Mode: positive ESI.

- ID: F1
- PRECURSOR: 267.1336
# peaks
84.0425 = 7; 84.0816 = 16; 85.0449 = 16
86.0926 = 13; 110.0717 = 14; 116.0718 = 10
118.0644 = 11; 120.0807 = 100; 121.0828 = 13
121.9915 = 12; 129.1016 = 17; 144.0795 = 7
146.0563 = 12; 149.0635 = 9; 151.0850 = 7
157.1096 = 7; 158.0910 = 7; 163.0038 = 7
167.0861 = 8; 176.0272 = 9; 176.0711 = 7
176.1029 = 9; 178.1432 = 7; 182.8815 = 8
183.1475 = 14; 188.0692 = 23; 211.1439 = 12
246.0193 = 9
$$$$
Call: Tentative composition C13H19N2O4+. Class: Carboxylic acids and derivatives. (p = 0.69). Eluted at 2.0 min.
Peaks: m/z 211.1439 C11H19N2O2+ loss of C2O2; m/z 176.0711 C10H10NO2+ loss of C3H9NO2; m/z 129.1016 C6H13N2O+ loss of C7H6O3; m/z 120.0807 C8H10N+ loss of C5H9NO4; m/z 118.0644 C8H8N+ loss of C5H11NO4; m/z 84.0816 C5H10N+ loss of C8H9NO4

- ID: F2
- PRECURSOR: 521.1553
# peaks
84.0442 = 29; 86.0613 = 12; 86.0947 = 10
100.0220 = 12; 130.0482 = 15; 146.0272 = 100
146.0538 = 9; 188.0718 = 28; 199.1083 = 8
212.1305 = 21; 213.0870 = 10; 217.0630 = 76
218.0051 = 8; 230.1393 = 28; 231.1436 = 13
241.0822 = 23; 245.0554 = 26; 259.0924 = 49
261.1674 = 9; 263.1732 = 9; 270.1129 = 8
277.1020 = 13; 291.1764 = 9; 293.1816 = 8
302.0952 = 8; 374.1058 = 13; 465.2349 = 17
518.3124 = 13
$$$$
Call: Fragments with one fitting formula: 84.0442 C4H6NO+. Formula: undetermined. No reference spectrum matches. Eluted at 2.0 min.

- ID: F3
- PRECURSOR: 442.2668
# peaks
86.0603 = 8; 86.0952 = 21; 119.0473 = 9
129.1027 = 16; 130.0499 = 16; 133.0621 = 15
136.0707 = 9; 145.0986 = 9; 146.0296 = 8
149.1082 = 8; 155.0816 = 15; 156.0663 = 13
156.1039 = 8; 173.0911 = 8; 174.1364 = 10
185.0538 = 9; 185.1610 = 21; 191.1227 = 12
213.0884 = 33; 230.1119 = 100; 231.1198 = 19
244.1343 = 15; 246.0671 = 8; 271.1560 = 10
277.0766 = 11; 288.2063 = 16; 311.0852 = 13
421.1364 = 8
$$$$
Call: The ion is C20H36N5O6+. This scan alone may not settle the call. Eluted at 2.0 min.

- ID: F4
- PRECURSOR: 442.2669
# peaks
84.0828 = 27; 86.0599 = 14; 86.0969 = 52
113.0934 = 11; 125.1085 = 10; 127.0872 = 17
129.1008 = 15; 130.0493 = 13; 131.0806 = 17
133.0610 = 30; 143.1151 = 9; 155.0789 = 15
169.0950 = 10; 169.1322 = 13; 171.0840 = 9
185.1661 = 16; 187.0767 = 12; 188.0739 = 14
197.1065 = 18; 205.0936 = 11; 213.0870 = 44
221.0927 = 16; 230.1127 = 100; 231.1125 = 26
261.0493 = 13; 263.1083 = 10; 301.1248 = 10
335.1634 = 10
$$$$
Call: Ion C20H36N5O6+, likely [M+H]+ of C20H35N5O6; structure open. This scan alone may not settle the call. (p = 0.92). Eluted at 2.0 min.
Peaks: m/z 231.1125 C13H15N2O2+; m/z 230.1127 C9H16N3O4+; m/z 221.0927 C11H13N2O3+; m/z 213.0870 C9H13N2O4+; m/z 205.0936 C6H13N4O4+; m/z 197.1065 C13H13N2+; m/z 169.0950 C6H11N5O+•; m/z 133.0610 C4H9N2O3+; m/z 131.0806 C5H11N2O2+; m/z 130.0493 C5H8NO3+; m/z 127.0872 C6H11N2O+; m/z 86.0969 C5H12N+; m/z 86.0599 C4H8NO+
Possible structures for C20H35N5O6 [M+H]+ (probability): CC(C)CC(N)C(=O)NC(C(=O)N1CCCC1C(=O)NC(CC(N)=O)C(=O)O)C(C)C (in silico) (8%); CCC(C)C(N)C(=O)NC(C(=O)N1CCCC1C(=O)NC(CC(N)=O)C(=O)O)C(C)C (in silico) (5%); none of these (87%)

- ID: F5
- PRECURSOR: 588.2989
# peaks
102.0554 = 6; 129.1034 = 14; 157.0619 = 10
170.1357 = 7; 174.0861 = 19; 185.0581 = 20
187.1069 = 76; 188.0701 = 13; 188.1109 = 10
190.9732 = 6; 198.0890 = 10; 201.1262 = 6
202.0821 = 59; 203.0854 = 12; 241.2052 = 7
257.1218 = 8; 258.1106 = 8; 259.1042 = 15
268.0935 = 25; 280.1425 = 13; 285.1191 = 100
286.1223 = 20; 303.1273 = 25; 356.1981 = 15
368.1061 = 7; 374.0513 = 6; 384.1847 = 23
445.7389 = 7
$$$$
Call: Ion C24H42N7O10+, likely [M+H]+ of C24H41N7O10; structure open. Class: Carboxylic acids and derivatives. (p = 0.90). Eluted at 2.1 min.
Peaks: m/z 368.1061 C10H18N5O10+; m/z 259.1042 C9H15N4O5+; m/z 258.1106 C11H12N7O+; m/z 202.0821 C7H12N3O4+; m/z 188.0701 C11H10NO2+; m/z 187.1069 C8H15N2O3+; m/z 102.0554 C4H8NO2+

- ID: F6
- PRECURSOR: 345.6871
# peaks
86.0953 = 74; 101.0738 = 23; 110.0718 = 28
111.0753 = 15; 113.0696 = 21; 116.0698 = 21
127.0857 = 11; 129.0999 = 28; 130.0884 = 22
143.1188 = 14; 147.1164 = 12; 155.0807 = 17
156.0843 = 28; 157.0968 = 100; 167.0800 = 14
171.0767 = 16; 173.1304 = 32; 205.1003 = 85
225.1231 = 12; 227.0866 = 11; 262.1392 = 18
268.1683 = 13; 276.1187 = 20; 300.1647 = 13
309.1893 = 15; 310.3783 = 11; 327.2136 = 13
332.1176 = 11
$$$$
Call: Fragments with one fitting formula: 143.1188 C7H15N2O+, 116.0698 C5H10NO2+. Formula: undetermined. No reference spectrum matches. Eluted at 2.1 min.

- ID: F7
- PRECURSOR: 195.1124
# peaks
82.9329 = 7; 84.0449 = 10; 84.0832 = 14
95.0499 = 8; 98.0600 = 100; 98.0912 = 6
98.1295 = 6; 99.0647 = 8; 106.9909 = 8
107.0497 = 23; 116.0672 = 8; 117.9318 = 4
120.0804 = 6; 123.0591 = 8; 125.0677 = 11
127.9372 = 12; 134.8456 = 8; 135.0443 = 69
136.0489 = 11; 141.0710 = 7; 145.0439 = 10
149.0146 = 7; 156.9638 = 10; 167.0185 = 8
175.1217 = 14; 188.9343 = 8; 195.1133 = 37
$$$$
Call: The ion is C10H15N2O2+. This scan alone may not settle the call. (p = 0.96). Eluted at 2.1 min.
Peaks: m/z 195.1133 C10H15N2O2+ precursor; m/z 135.0443 C8H7O2+ loss of C2H8N2; m/z 120.0804 C8H10N+ loss of C2H5NO2; m/z 107.0497 C7H7O+ loss of C3H8N2O; m/z 98.0600 C5H8NO+ loss of C5H7NO; m/z 95.0499 C6H7O+ loss of C4H8N2O; m/z 84.0449 C4H6NO+ loss of C6H9NO

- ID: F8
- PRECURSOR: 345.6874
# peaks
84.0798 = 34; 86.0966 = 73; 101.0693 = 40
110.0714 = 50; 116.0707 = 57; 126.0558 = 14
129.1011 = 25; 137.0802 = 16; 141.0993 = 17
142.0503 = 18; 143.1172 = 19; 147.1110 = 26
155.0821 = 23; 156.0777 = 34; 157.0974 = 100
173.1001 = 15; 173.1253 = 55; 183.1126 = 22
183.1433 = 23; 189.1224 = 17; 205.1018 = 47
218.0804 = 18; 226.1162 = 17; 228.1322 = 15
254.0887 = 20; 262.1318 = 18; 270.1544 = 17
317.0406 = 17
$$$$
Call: Fragments with one fitting formula: 142.0503 C6H8NO3+, 126.0558 C6H8NO2+, 116.0707 C5H10NO2+, 86.0966 C5H12N+, 84.0798 C5H10N+. Formula: undetermined. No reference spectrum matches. Eluted at 2.2 min.

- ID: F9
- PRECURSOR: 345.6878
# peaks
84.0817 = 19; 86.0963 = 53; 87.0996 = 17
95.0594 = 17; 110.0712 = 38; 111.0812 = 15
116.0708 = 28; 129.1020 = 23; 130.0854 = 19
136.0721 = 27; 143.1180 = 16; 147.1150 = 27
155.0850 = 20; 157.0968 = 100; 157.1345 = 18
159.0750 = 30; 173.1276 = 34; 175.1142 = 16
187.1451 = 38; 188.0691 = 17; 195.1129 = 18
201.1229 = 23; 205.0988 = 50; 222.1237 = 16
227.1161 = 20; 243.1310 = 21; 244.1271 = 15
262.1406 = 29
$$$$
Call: Fragments with one fitting formula: 143.1180 C7H15N2O+, 116.0708 C5H10NO2+, 111.0812 C7H11O+, 86.0963 C5H12N+, 84.0817 C5H10N+. Formula: undetermined. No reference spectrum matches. Eluted at 2.2 min.

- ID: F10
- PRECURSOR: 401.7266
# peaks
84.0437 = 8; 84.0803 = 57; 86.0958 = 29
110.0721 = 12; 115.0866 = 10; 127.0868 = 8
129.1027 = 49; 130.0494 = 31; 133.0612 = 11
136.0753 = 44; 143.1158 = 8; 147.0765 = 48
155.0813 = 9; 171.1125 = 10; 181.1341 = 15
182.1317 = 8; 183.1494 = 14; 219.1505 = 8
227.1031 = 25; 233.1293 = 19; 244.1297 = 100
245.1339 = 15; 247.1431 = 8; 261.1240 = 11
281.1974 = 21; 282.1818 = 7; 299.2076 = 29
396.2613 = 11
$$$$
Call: Fragments with one fitting formula: 147.0765 C5H11N2O3+, 130.0494 C5H8NO3+, 129.1027 C6H13N2O+, 127.0868 C6H11N2O+, 115.0866 C5H11N2O+, 86.0958 C5H12N+, 84.0803 C5H10N+, 84.0437 C4H6NO+. Formula: undetermined. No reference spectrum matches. Eluted at 2.3 min.

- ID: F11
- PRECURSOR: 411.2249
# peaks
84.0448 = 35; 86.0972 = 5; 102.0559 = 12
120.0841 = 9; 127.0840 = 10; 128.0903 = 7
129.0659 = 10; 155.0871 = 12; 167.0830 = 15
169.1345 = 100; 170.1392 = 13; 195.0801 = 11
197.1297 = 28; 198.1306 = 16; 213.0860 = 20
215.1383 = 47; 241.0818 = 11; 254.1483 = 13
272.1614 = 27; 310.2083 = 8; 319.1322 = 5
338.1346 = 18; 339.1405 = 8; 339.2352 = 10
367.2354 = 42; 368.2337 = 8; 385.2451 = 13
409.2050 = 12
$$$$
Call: Tentative composition C19H31N4O6+. This scan alone may not settle the call. (p = 0.77). Eluted at 2.9 min.
Peaks: m/z 367.2354 C18H31N4O4+ loss of CO2; m/z 338.1346 C15H20N3O6+ loss of C4H11N; m/z 272.1614 C12H22N3O4+ loss of C7H9NO2; m/z 241.0818 C10H13N2O5+ loss of C9H18N2O; m/z 215.1383 C10H19N2O3+ loss of C9H12N2O3; m/z 213.0860 C9H13N2O4+ loss of C10H18N2O2; m/z 195.0801 C14H11O+; m/z 169.1345 C9H17N2O+; m/z 129.0659 C5H9N2O2+; m/z 102.0559 C4H8NO2+; m/z 86.0972 C5H12N+; m/z 84.0448 C4H6NO+

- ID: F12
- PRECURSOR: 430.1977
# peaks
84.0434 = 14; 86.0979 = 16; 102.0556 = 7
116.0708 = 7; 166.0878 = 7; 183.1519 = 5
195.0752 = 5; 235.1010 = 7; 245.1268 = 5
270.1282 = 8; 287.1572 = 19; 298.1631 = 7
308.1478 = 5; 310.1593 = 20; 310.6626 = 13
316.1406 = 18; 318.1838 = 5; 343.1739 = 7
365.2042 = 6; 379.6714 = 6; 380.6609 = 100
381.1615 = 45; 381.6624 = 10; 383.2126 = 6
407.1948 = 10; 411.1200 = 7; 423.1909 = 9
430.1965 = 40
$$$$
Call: Fragments with one fitting formula: 116.0708 C5H10NO2+, 102.0556 C4H8NO2+. Formula: undetermined. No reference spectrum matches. Eluted at 2.9 min.

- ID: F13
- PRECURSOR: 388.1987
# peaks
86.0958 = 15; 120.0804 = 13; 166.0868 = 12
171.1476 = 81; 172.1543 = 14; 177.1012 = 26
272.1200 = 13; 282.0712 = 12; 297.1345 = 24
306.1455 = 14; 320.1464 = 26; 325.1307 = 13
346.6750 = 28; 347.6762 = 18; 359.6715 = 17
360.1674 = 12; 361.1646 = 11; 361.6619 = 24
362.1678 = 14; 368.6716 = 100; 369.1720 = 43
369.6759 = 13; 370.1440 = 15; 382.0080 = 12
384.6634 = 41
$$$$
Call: Neutral losses: C2H4 to 360.1674, C3H9NO2 to 297.1345. Fragments with one fitting formula: 120.0804 C8H10N+, 86.0958 C5H12N+. Formula: undetermined. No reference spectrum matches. Eluted at 3.1 min.

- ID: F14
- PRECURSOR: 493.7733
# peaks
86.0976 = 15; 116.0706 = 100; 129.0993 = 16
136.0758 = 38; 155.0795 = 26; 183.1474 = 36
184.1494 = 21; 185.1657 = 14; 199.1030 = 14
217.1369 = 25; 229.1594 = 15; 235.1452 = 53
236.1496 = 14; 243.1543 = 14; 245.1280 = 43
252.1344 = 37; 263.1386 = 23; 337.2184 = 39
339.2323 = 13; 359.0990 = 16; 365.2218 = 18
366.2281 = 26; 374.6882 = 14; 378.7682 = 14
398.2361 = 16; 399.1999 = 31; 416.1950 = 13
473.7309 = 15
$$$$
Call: Fragments with one fitting formula: 136.0758 C8H10NO+, 116.0706 C5H10NO2+. Formula: undetermined. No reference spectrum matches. Eluted at 3.2 min.

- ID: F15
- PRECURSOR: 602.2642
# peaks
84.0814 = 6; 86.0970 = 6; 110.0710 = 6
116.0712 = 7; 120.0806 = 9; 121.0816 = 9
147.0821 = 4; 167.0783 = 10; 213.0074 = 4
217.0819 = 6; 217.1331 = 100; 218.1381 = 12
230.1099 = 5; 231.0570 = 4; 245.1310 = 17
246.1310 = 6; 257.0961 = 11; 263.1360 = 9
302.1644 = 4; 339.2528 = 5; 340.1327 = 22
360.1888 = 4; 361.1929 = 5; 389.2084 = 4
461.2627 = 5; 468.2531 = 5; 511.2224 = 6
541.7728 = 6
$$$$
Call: Ion C29H40N5O7S+, likely [M+H]+ of C29H39N5O7S; structure open. This scan alone may not settle the call. (p = 0.85). Eluted at 3.2 min.
Peaks: m/z 511.2224 C23H35N4O7S+ loss of C6H5N; m/z 461.2627 C25H37N2O6+ loss of C4H3N3OS; m/z 360.1888 C14H26N5O6+; m/z 340.1327 C15H22N3O4S+; m/z 263.1360 C9H19N4O5+; m/z 246.1310 C15H20NS+; m/z 217.1331 C13H17N2O+; m/z 217.0819 C8H13N2O5+; m/z 120.0806 C8H10N+; m/z 116.0712 C5H10NO2+; m/z 110.0710 C5H8N3+; m/z 86.0970 C5H12N+; m/z 84.0814 C5H10N+
Possible structures for C29H39N5O7S [M+H]+ (probability): CSCCC(NC(=O)C1CCC(=O)N1)C(=O)N1CCCC1C(=O)NC(Cc1ccccc1)C(=O)N1CCCC1C(=O)O (in silico) (18%); none of these (82%)

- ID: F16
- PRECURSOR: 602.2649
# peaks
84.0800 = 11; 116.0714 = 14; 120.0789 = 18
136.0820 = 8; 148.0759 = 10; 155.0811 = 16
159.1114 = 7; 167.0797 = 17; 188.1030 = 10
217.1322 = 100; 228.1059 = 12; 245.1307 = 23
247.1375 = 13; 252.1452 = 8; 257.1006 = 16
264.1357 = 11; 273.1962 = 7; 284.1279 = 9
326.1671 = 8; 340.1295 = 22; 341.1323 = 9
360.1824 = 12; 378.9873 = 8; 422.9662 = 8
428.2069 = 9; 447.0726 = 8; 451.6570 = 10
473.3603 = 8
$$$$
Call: Ion C29H40N5O7S+, likely [M+H]+ of C29H39N5O7S; structure open. This scan alone may not settle the call. (p = 0.88). Eluted at 3.2 min.
Peaks: m/z 428.2069 C24H30NO6+ loss of C5H10N4OS; m/z 273.1962 C17H25N2O+; m/z 247.1375 C12H23O3S+; m/z 245.1307 C11H21N2O2S+; m/z 228.1059 C11H18NO2S+; m/z 188.1030 C7H14N3O3+; m/z 155.0811 C7H11N2O2+; m/z 148.0759 C9H10NO+; m/z 116.0714 C5H10NO2+; m/z 84.0800 C5H10N+
Possible structures for C29H39N5O7S [M+H]+ (probability): CSCCC(NC(=O)C1CCC(=O)N1)C(=O)N1CCCC1C(=O)NC(Cc1ccccc1)C(=O)N1CCCC1C(=O)O (in silico) (18%); none of these (82%)

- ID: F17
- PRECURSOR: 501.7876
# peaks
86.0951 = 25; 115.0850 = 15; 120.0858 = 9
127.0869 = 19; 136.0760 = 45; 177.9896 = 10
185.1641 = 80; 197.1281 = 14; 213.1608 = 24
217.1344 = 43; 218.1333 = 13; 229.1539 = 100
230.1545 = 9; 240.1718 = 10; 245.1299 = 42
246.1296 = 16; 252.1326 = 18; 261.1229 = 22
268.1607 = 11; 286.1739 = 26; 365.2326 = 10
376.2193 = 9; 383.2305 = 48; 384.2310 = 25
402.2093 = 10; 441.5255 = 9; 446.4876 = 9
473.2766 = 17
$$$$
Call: Fragments with one fitting formula: 136.0760 C8H10NO+, 127.0869 C6H11N2O+. Formula: undetermined. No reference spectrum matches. Eluted at 3.3 min.

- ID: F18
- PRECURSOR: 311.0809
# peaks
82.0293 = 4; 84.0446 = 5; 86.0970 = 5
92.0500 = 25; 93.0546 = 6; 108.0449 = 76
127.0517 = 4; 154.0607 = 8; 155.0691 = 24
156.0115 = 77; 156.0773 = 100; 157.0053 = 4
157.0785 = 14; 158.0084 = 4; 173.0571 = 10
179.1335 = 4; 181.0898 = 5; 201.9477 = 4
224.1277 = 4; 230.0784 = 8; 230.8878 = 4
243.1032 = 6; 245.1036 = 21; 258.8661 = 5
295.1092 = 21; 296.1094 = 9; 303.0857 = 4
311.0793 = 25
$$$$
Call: [M+H]+ of C12H14N4O4S, probably Sulfadimethoxine, COc1cc(NS(=O)(=O)c2ccc(N)cc2)nc(OC)n1. Class: Benzene and substituted derivatives. (p = 0.75). Eluted at 3.4 min.
Peaks: m/z 311.0793 C12H15N4O4S+ precursor; m/z 245.1036 C12H13N4O2+ loss of H2O2S; m/z 156.0773 C6H10N3O2+ (piece *Nc1cc(OC)nc(OC)n1); m/z 156.0115 C6H6NO2S+ (piece *S(=O)(=O)c1ccc(N)cc1); m/z 155.0691 C6H9N3O2+•; m/z 154.0607 C6H8N3O2+ (piece *Nc1cc(OC)nc(OC)n1); m/z 108.0449 C6H6NO+; m/z 92.0500 C6H6N+ (piece *c1ccc(N)cc1); m/z 84.0446 C4H6NO+
Possible structures for C12H14N4O4S [M+H]+ (probability): Sulfadimethoxine, COc1cc(NS(=O)(=O)c2ccc(N)cc2)nc(OC)n1 (75%); sulphamoprine, COc1cc(OC)nc(NS(=O)(=O)c2ccc(N)cc2)n1 (9%); Sulfadoxine, COc1ncnc(NS(=O)(=O)c2ccc(N)cc2)c1OC (5%); none of these (11%)

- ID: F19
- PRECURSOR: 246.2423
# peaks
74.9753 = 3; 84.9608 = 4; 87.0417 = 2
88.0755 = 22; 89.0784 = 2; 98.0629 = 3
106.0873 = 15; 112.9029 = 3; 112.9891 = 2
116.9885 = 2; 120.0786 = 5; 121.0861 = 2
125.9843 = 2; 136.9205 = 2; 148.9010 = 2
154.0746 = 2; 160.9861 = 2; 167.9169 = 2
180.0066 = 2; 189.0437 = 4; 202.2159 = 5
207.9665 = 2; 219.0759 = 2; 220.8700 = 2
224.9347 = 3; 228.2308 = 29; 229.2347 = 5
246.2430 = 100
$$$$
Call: Tentative composition C14H32NO2+. (p = 0.84). Eluted at 3.6 min.
Peaks: m/z 246.2430 C14H32NO2+ precursor; m/z 228.2308 C14H30NO+ loss of H2O; m/z 202.2159 C12H28NO+ loss of C2H4O; m/z 88.0755 C4H10NO+ loss of C10H22O
Possible structures (probability): Myristic acid, CCCCCCCCCCCCCC(=O)O as [M+NH4]+ (26%); 2-[decyl(2-hydroxyethyl)amino]ethanol, CCCCCCCCCCN(CCO)CCO as [M+H]+ (10%); none of these (64%)

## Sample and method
Source: Cutibacterium acnes
Acquired on: maXis
Material: bacterial culture
Medium: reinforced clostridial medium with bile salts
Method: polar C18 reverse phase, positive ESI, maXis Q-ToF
Extract: methanol
Strain: Propionibacterium acnes HL038PA1
Time: 72 h anaerobic incubation
Data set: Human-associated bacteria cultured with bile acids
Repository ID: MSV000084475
